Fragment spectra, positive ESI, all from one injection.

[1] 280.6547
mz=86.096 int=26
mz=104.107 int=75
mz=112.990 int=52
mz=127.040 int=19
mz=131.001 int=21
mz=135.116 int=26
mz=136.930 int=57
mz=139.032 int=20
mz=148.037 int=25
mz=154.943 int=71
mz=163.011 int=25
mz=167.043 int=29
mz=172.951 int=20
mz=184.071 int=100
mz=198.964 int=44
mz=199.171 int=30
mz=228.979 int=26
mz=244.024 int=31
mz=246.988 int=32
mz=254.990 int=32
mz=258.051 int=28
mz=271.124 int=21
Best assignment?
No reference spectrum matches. Formula: undetermined. It comes off at 7.5 min.

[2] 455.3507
mz=95.086 int=17 <C7H11+>
mz=121.102 int=9 <C9H13+>
mz=123.117 int=11 <C9H15+>
mz=133.101 int=9 <C10H13+>
mz=135.117 int=7 <C10H15+>
mz=147.115 int=7
mz=149.133 int=8
mz=159.118 int=6
mz=175.148 int=6 <C13H19+>
mz=189.164 int=8 <C14H21+>
mz=193.158 int=7 <C13H21O+>
mz=207.172 int=12
mz=215.179 int=6 <C16H23+>
mz=217.161 int=6
mz=219.172 int=7
mz=243.173 int=6 <C17H23O+>
mz=261.184 int=25 <C17H25O2+>
mz=313.272 int=6 <C19H37O3+>
mz=437.342 int=23 <C30H45O2+ (loss of H2O)>
mz=438.339 int=7
mz=453.318 int=50
mz=455.352 int=100 <C30H47O3+ precursor>
Which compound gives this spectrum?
Ion C30H47O3+, likely [M+H]+ of C30H46O3; structure open. Estimated probability 0.78. It comes off at 7.7 min.

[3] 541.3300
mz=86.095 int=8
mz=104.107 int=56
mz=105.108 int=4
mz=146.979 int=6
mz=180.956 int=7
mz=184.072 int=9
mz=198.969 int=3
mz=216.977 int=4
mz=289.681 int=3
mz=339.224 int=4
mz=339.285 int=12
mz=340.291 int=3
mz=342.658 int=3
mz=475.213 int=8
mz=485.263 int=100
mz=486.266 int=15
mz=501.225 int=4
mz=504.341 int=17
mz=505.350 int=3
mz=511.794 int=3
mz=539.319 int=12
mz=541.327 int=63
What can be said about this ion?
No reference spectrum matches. Formula: undetermined. Fragments with one fitting formula: 104.107 C5H14NO+, 86.095 C5H12N+. It comes off at 7.5 min.

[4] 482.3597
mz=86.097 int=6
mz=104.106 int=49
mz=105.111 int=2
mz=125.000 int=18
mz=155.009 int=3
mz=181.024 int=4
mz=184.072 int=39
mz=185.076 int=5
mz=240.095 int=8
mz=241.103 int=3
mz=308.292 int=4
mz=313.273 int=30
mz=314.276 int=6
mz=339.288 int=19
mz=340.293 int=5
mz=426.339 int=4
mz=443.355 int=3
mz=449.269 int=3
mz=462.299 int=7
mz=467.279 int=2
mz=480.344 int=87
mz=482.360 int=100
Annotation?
Ion formula C24H53NO6P+; adduct and structure open. It comes off at 7.5 min.

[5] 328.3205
mz=76.041 int=11
mz=95.087 int=11
mz=99.080 int=5 <C6H11O+>
mz=104.105 int=5
mz=109.100 int=12
mz=118.917 int=7
mz=121.103 int=7
mz=123.117 int=9 <C9H15+>
mz=151.141 int=7
mz=179.035 int=6
mz=226.149 int=5
mz=275.162 int=5
mz=280.235 int=5
mz=280.299 int=23 <C19H38N+ (loss of CH4O2)>
mz=280.936 int=6
mz=290.161 int=10
mz=292.304 int=7
mz=310.237 int=6
mz=310.310 int=100 <C20H40NO+ (loss of H2O)>
mz=311.318 int=18
mz=326.277 int=8
mz=326.322 int=7
Annotation?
Ion C20H42NO2+, likely [M+H]+ of C20H41NO2; structure open. Estimated probability 0.79. It comes off at 7.5 min.
Candidates for C20H41NO2 [M+H]+, with the chance of each: 0.14 N,N-Dimethylsphingosine, CCCCCCCCCCCCCC=CC(O)C(CO)N(C)C; 0.86 not listed

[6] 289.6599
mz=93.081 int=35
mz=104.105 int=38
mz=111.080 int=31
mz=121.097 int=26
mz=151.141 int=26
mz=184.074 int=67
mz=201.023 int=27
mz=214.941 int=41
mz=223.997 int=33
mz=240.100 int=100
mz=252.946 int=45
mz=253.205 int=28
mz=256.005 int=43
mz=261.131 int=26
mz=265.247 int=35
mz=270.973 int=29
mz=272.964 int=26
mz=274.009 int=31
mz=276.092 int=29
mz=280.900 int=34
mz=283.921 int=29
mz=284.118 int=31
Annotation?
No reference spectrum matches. Formula: undetermined. It comes off at 7.5 min.

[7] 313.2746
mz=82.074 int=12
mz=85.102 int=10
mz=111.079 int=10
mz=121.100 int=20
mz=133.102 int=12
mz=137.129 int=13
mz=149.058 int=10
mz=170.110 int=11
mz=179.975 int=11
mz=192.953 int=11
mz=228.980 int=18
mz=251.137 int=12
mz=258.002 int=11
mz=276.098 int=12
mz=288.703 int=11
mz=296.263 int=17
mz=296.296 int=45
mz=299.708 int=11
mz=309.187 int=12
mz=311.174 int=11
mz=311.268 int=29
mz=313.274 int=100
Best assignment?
Best ion formula, uncertain: C19H37O3+. The call may need more than this one scan. Much of the strong signal is not assigned to this ion. It comes off at 7.0 min.

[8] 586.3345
mz=86.063 int=6
mz=122.058 int=12
mz=140.068 int=6
mz=158.081 int=36 <C7H12NO3+>
mz=159.085 int=6
mz=176.090 int=24 <C7H14NO4+>
mz=184.074 int=6 <C12H10NO+>
mz=220.035 int=11 <C11H8O5+•>
mz=294.074 int=9
mz=313.275 int=90 <C22H35N+•>
mz=314.276 int=20
mz=438.197 int=6
mz=454.288 int=5
mz=515.301 int=5
mz=532.303 int=52 <C26H47NO8P+ (loss of 3 H2O)>
mz=533.308 int=23
mz=534.294 int=5
mz=550.313 int=16 <C26H49NO9P+ (loss of 2 H2O)>
mz=568.329 int=5
mz=583.436 int=5
mz=584.332 int=6
mz=586.334 int=100
Identity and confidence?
Ion C26H53NO11P+, likely [M+H]+ of C26H52NO11P; structure open. Likely class: Glycerophospholipids. Estimated probability 0.77. It comes off at 7.1 min.

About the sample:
Organism or sample type: Mus musculus
MS platform: Bruker impact HD (Q-TOF)
Run details: time: embryonic day 17.5; material: feces
Study: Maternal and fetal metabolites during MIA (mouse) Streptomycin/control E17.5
